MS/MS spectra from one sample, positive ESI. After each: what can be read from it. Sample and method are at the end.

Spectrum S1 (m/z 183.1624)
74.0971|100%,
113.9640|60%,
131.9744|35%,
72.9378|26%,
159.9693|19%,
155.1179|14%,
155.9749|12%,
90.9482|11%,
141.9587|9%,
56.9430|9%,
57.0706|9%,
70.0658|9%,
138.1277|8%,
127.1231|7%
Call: Fragments with one fitting formula: 138.1277 C9H16N+, 127.1231 C7H15N2+. Elutes at 137 s.

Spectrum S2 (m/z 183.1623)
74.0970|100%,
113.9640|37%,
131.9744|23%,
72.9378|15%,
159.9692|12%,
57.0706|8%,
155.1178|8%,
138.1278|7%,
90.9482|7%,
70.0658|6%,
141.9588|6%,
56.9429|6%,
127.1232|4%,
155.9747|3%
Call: Fragments with one fitting formula: 138.1278 C9H16N+. Elutes at 110 s.

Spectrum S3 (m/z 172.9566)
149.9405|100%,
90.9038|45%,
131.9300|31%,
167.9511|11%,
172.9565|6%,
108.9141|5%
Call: Reads as inorganic or metal-containing ion. Confidence 0.80. Elutes at 143 s.

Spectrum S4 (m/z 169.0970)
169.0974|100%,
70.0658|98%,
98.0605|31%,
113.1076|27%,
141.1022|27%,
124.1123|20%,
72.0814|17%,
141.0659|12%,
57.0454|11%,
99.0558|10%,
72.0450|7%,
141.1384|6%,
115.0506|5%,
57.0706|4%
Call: Tentatively Cyclo(-Ala-Pro), CC1N=C(O)C2CCCN2C1=O (C8H12N2O2, [M+H]+). Confidence 0.64. Elutes at 125 s.
Candidates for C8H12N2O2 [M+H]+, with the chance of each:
  64% Cyclo(-Ala-Pro), CC1N=C(O)C2CCCN2C1=O
  3% 3-methyl-6-propan-2-ylidenepiperazine-2,5-dione, CC(C)=C1NC(=O)C(C)NC1=O
  33% not listed
Peak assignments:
  m/z 57.0454 C2H5N2+
  m/z 70.0658 C4H8N+ (C4H5NO2 lost)
  m/z 72.0450 C3H6NO+ (C5H7NO lost)
  m/z 72.0814 C4H10N+ (C4H3NO2 lost)
  m/z 98.0605 C5H8NO+ (C3H5NO lost)
  m/z 99.0558 C4H7N2O+ (C4H6O lost)
  m/z 113.1076 C6H13N2+ (C2O2 lost)
  m/z 115.0506 C4H7N2O2+ (C4H6 lost)
  m/z 141.0659 C6H9N2O2+ (C2H4 lost)
  m/z 141.1022 C7H13N2O+ (CO lost)
  m/z 169.0974 C8H13N2O2+ precursor

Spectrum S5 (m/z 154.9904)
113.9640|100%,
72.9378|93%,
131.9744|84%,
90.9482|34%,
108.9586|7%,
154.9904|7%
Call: Reads as inorganic or metal-containing ion. Confidence 0.80. Elutes at 139 s.

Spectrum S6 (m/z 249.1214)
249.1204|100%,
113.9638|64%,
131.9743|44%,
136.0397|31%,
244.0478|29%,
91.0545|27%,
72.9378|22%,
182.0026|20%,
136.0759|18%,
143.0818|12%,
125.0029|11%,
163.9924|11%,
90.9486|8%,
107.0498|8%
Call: The ion is C11H18N2NaO3+. Another ion of the same compound would help confirm this. Much of the strong signal is not assigned to this ion. Elutes at 130 s.

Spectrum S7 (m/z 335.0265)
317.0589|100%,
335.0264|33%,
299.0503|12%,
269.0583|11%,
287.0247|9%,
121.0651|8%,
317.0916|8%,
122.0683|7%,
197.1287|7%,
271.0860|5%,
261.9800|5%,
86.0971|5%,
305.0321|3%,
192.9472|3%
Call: Mass differences fit HCl to 299.0503. Fragments with one fitting formula: 121.0651 C8H9O+. Elutes at 128 s.

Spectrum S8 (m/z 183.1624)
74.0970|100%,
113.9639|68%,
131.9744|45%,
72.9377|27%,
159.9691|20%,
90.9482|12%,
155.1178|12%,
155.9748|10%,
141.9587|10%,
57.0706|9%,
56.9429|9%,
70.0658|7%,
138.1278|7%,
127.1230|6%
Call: Fragments with one fitting formula: 138.1278 C9H16N+, 127.1230 C7H15N2+. Elutes at 159 s.

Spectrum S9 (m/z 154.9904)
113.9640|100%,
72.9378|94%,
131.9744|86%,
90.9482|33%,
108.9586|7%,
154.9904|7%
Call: Reads as inorganic or metal-containing ion. Confidence 0.80. Elutes at 148 s.

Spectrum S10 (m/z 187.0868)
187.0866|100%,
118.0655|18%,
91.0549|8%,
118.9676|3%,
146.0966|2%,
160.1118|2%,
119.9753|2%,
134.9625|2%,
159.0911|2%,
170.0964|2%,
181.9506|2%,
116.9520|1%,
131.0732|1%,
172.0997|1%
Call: Ion formula probably C11H11N2O+. Confidence 0.81. Elutes at 150 s.
Candidates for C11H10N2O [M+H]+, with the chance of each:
  19% 4-benzylidene-2-methyl-1H-imidazol-5-one, CC1=NC(=Cc2ccccc2)C(=O)N1
  81% not listed
Peak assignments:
  m/z 91.0549 C7H7+ (C4H4N2O lost)
  m/z 118.0655 C8H8N+ (C3H3NO lost)
  m/z 159.0911 C10H11N2+ (CO lost)
  m/z 187.0866 C11H11N2O+ precursor

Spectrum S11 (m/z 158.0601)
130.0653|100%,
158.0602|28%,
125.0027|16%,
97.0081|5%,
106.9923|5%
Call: Tentatively Indole-3-acetic acid, O=C(O)Cc1c[nH]c2ccccc12 (C10H9NO2, [M+H-H2O]+). Class: Indoles and derivatives. Confidence 0.59. Elutes at 112 s.
Candidates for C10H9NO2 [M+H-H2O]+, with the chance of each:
  59% Indole-3-acetic acid, O=C(O)Cc1c[nH]c2ccccc12
  41% not listed
Peak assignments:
  m/z 130.0653 C9H8N+ (CO lost)
  m/z 158.0602 C10H8NO+ precursor

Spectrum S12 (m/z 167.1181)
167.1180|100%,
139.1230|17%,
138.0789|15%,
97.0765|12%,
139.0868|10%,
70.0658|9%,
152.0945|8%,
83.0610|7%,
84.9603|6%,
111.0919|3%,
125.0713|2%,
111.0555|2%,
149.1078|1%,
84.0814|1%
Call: Tentatively CCC(C)c1nccnc1OC (C9H14N2O, [M+H]+). Class: Diazines. Confidence 0.69. Elutes at 119 s.
Candidates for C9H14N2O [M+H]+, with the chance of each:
  69% CCC(C)c1nccnc1OC
  31% not listed
Peak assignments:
  m/z 70.0658 C4H8N+ (C5H7NO lost)
  m/z 83.0610 C4H7N2+ (C5H8O lost)
  m/z 84.0814 C5H10N+ (C4H5NO lost)
  m/z 97.0765 C5H9N2+ (C4H6O lost)
  m/z 111.0555 C5H7N2O+ (C4H8 lost)
  m/z 111.0919 C6H11N2+ (C3H4O lost)
  m/z 125.0713 C6H9N2O+ (C3H6 lost)
  m/z 138.0789 C7H10N2O+•
  m/z 139.0868 C7H11N2O+ (C2H4 lost)
  m/z 139.1230 C8H15N2+ (CO lost)
  m/z 149.1078 C9H13N2+ (H2O lost)
  m/z 152.0945 C8H12N2O+•
  m/z 167.1180 C9H15N2O+ precursor

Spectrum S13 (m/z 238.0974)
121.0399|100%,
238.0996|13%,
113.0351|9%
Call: Likely formula C14H11N3O ([M+H]+, ion C14H12N3O+). Confidence 0.71. Elutes at 124 s.
Peak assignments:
  m/z 121.0399 C6H5N2O+
  m/z 238.0996 C14H12N3O+ precursor

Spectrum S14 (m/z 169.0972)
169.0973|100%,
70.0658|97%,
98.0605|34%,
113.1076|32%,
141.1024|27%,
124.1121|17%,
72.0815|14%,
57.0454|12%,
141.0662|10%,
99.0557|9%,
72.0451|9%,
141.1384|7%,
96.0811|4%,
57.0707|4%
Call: Tentatively Cyclo(-Ala-Pro), CC1N=C(O)C2CCCN2C1=O (C8H12N2O2, [M+H]+). Confidence 0.64. Elutes at 150 s.
Candidates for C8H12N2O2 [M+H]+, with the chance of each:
  64% Cyclo(-Ala-Pro), CC1N=C(O)C2CCCN2C1=O
  3% 3-methyl-6-propan-2-ylidenepiperazine-2,5-dione, CC(C)=C1NC(=O)C(C)NC1=O
  33% not listed
Peak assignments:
  m/z 57.0454 C2H5N2+
  m/z 70.0658 C4H8N+ (C4H5NO2 lost)
  m/z 72.0451 C3H6NO+ (C5H7NO lost)
  m/z 72.0815 C4H10N+ (C4H3NO2 lost)
  m/z 96.0811 C6H10N+ (C2H3NO2 lost)
  m/z 98.0605 C5H8NO+ (C3H5NO lost)
  m/z 99.0557 C4H7N2O+ (C4H6O lost)
  m/z 113.1076 C6H13N2+ (C2O2 lost)
  m/z 141.0662 C6H9N2O2+ (C2H4 lost)
  m/z 141.1024 C7H13N2O+ (CO lost)
  m/z 169.0973 C8H13N2O2+ precursor

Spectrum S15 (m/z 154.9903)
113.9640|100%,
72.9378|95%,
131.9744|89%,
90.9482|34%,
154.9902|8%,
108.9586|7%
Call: Reads as inorganic or metal-containing ion. Confidence 0.80. Elutes at 159 s.

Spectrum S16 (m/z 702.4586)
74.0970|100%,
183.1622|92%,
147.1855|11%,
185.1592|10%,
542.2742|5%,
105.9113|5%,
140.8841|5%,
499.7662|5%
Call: Candidate ion formulas, none certain: C40H64NO9+, score 0.36. Fragments with one fitting formula: 74.0970 C4H12N+. Elutes at 157 s.

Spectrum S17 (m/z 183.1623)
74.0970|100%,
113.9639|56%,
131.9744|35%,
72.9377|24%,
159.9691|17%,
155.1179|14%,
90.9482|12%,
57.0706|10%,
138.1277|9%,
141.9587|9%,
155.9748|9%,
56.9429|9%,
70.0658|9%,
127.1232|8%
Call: Fragments with one fitting formula: 138.1277 C9H16N+, 127.1232 C7H15N2+. Elutes at 131 s.

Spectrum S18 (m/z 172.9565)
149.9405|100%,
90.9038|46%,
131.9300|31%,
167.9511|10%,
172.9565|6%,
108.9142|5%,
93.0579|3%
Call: Reads as inorganic or metal-containing ion. Confidence 0.80. Elutes at 153 s.

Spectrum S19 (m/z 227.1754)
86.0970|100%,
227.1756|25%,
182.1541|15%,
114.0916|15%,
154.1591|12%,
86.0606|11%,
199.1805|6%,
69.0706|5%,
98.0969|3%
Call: [M+H]+ of C12H22N2O2; a weak lead is Cyclo(L-leucyl-leucyl), CC(C)CC1NC(=O)C(CC(C)C)NC1=O or something close to it. Confidence 0.50. Elutes at 131 s.
Candidates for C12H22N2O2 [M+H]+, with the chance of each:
  50% Cyclo(L-leucyl-leucyl), CC(C)CC1NC(=O)C(CC(C)C)NC1=O
  4% Cyclo-(Leu-Ile), CCC(C)C1N=C(O)C(CC(C)C)N=C1O
  46% not listed
Peak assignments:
  m/z 69.0706 C5H9+
  m/z 86.0606 C4H8NO+
  m/z 86.0970 C5H12N+
  m/z 114.0916 C6H12NO+
  m/z 154.1591 C10H20N+ (C2H3NO2 lost)
  m/z 182.1541 C11H20NO+ (CH3NO lost)
  m/z 199.1805 C11H23N2O+ (CO lost)
  m/z 227.1756 C12H23N2O2+ precursor

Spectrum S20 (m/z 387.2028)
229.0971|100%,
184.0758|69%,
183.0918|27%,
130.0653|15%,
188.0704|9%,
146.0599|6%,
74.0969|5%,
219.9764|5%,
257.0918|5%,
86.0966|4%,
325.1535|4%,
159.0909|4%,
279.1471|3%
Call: Candidate ion formulas, none certain: C20H27N4O4+, score 0.60. Top candidate: [M+H]+ of C20H26N4O4. Assuming C20H27N4O4+: assigned ions: 257.0918 C14H13N2O3+, 229.0971 C13H13N2O2+, 188.0704 C11H10NO2+, 184.0758 C12H10NO+, 183.0918 C12H11N2+, 146.0599 C9H8NO+, 130.0653 C9H8N+, 86.0966 C5H12N+, 74.0969 C4H12N+. Elutes at 137 s.

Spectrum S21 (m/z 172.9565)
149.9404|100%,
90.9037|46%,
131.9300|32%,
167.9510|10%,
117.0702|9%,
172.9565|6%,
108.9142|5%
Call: Reads as inorganic or metal-containing ion. Confidence 0.80. Elutes at 127 s.

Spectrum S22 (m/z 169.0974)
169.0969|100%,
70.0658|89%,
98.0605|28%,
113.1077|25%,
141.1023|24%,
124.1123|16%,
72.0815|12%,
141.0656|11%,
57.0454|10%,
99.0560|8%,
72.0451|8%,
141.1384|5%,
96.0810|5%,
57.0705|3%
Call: Tentatively Cyclo(-Ala-Pro), CC1N=C(O)C2CCCN2C1=O (C8H12N2O2, [M+H]+). Confidence 0.64. Elutes at 142 s.
Candidates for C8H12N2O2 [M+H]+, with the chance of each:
  64% Cyclo(-Ala-Pro), CC1N=C(O)C2CCCN2C1=O
  3% 3-methyl-6-propan-2-ylidenepiperazine-2,5-dione, CC(C)=C1NC(=O)C(C)NC1=O
  33% not listed
Peak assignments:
  m/z 57.0454 C2H5N2+
  m/z 70.0658 C4H8N+ (C4H5NO2 lost)
  m/z 72.0451 C3H6NO+ (C5H7NO lost)
  m/z 72.0815 C4H10N+ (C4H3NO2 lost)
  m/z 96.0810 C6H10N+ (C2H3NO2 lost)
  m/z 98.0605 C5H8NO+ (C3H5NO lost)
  m/z 99.0560 C4H7N2O+ (C4H6O lost)
  m/z 113.1077 C6H13N2+ (C2O2 lost)
  m/z 141.0656 C6H9N2O2+ (C2H4 lost)
  m/z 141.1023 C7H13N2O+ (CO lost)
  m/z 169.0969 C8H13N2O2+ precursor

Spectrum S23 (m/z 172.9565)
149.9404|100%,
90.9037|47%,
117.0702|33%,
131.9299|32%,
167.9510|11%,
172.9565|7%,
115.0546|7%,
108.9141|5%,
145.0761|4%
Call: Reads as inorganic or metal-containing ion. Confidence 0.80. Elutes at 159 s.

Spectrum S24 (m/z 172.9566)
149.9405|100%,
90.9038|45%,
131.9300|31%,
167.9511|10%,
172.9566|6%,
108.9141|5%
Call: Reads as inorganic or metal-containing ion. Confidence 0.80. Elutes at 148 s.

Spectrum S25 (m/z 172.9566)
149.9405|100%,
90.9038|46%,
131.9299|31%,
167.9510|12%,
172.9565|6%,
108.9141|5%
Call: Reads as inorganic or metal-containing ion. Confidence 0.80. Elutes at 134 s.

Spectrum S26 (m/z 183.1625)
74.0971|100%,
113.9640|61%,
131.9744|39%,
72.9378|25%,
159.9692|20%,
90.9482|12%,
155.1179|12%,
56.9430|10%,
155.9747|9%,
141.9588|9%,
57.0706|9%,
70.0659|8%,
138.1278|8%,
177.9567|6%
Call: Fragments with one fitting formula: 138.1278 C9H16N+. Elutes at 143 s.

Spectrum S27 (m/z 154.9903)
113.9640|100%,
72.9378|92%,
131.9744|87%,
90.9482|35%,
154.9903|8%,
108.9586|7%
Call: Reads as inorganic or metal-containing ion. Confidence 0.80. Elutes at 153 s.

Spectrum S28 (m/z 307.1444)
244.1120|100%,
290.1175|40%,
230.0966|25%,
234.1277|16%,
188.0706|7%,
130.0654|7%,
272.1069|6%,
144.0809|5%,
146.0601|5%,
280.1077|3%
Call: [M+H]+ of C19H18N2O2, probably O=C(O)C1Cc2c([nH]c3ccccc23)C(Cc2ccccc2)N1. Confidence 0.70. Elutes at 146 s.
Candidates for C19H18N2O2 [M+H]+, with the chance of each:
  70% O=C(O)C1Cc2c([nH]c3ccccc23)C(Cc2ccccc2)N1
  30% not listed
Peak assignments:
  m/z 130.0654 C9H8N+ indolylmethyl (quinolinium)
  m/z 144.0809 C10H10N+
  m/z 146.0601 C9H8NO+
  m/z 188.0706 C11H10NO2+
  m/z 230.0966 C17H12N+ (C2H7NO2 lost)
  m/z 234.1277 C17H16N+ (C2H3NO2 lost)
  m/z 244.1120 C18H14N+ (CH5NO2 lost)
  m/z 272.1069 C19H14NO+ (H2O + NH3 lost)
  m/z 290.1175 C19H16NO2+ (NH3 lost)

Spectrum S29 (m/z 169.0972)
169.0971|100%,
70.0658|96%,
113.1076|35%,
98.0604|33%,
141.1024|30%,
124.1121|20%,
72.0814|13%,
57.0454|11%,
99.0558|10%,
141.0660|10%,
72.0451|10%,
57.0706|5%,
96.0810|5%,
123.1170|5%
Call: Tentatively Cyclo(-Ala-Pro), CC1N=C(O)C2CCCN2C1=O (C8H12N2O2, [M+H]+). Confidence 0.64. Elutes at 158 s.
Candidates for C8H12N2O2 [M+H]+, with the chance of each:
  64% Cyclo(-Ala-Pro), CC1N=C(O)C2CCCN2C1=O
  3% 3-methyl-6-propan-2-ylidenepiperazine-2,5-dione, CC(C)=C1NC(=O)C(C)NC1=O
  33% not listed
Peak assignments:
  m/z 57.0454 C2H5N2+
  m/z 57.0706 C4H9+
  m/z 70.0658 C4H8N+ (C4H5NO2 lost)
  m/z 72.0451 C3H6NO+ (C5H7NO lost)
  m/z 72.0814 C4H10N+ (C4H3NO2 lost)
  m/z 96.0810 C6H10N+ (C2H3NO2 lost)
  m/z 98.0604 C5H8NO+ (C3H5NO lost)
  m/z 99.0558 C4H7N2O+ (C4H6O lost)
  m/z 113.1076 C6H13N2+ (C2O2 lost)
  m/z 141.0660 C6H9N2O2+ (C2H4 lost)
  m/z 141.1024 C7H13N2O+ (CO lost)
  m/z 169.0971 C8H13N2O2+ precursor

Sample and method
Sample origin: Bacillus subtilis
Study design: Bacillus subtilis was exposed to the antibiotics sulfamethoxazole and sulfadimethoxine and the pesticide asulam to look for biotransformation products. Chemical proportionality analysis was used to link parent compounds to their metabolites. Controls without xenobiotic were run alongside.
Treatment: untreated control
Project: ChemProp2-Xenobiotic Metabolism
